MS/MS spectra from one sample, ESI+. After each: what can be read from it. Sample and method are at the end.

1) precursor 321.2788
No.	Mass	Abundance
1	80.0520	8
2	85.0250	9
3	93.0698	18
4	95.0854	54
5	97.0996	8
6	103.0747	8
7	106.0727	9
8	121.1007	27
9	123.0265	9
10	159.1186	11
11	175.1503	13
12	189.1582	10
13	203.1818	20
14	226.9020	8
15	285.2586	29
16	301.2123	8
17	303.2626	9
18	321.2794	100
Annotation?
Composition C21H37O2+; not identified further. It comes off at 321 s.

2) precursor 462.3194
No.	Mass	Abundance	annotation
1	97.0644	7	C6H9O+
2	106.0490	47	C3H8NO3+
3	133.1023	10
4	159.1172	12	C12H15+
5	161.1324	10	C12H17+
6	172.1731	6
7	229.2023	9
8	245.1108	7
9	270.2348	11	C20H30+•
10	301.2179	7
11	321.2570	7	C24H33+ loss of C3H11NO5
12	325.1989	12	C18H29O5+ loss of C9H15N
13	339.2748	14
14	387.2475	8
15	431.1889	7
16	444.3065	22
17	458.1638	7
18	462.3216	100	precursor
What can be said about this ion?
Composition C27H44NO5+; not identified further. A better scan would help confirm this. It comes off at 322 s.
Structure candidates for C27H43NO5 [M+H]+, most likely first: CC(CCC(=O)NC(CO)C(=O)O)C1CCC2C3CC=C4CC(O)CCC4(C)C3CCC12C, p=12%; CC(CCC(=O)NC(CO)C(=O)O)C1CCC2C3CCC4CC(=O)CCC4(C)C3CCC12C (in silico), p=3%; something else, p=85%

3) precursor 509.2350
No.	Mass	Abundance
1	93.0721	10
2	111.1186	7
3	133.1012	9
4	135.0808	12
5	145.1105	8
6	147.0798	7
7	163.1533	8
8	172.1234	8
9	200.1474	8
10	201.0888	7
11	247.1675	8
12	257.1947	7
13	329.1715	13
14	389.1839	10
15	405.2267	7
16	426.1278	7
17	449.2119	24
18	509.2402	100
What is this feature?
Precursor loses C2H4O2 to 449.2119, C6H12O6 to 329.1715. By mass alone: 135.0808 C9H11O+, 133.1012 C10H13+. It comes off at 322 s.

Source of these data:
Species: Homo sapiens
Acquired on: maXis impact HD
Material: stool (fecal swab)
Method: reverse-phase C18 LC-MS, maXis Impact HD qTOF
Extract: 90% ethanol-water
Dataset: American Gut Phase 1 - Metabolomics
Accession: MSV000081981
